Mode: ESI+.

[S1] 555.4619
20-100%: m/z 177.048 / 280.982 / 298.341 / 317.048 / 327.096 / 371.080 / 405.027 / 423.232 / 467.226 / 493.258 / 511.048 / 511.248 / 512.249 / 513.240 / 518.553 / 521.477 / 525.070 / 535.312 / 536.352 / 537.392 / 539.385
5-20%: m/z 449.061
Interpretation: Best ion formula, uncertain: C33H63O6+. Much of the strong signal is not assigned to this ion. Retention 15.6 min.

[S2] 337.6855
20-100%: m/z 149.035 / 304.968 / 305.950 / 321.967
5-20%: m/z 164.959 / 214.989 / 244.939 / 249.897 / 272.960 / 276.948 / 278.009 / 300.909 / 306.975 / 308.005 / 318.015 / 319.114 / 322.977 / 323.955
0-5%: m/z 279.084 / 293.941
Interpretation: Reads as inorganic or metal-containing ion. Retention 7.0 min.

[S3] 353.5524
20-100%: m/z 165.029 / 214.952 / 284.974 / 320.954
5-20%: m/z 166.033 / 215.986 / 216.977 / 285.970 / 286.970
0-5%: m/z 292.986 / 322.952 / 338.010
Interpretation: Reads as inorganic or metal-containing ion. Retention 7.3 min.

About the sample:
Organism or sample type: Fungi
MS platform: amaZon X
Preparation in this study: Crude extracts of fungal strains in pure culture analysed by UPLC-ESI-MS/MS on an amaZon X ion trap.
Setting: root endosphere isolate
Method: UPLC-ESI-MS/MS, amaZon X
Material: crude extract of pure fungal culture
Title: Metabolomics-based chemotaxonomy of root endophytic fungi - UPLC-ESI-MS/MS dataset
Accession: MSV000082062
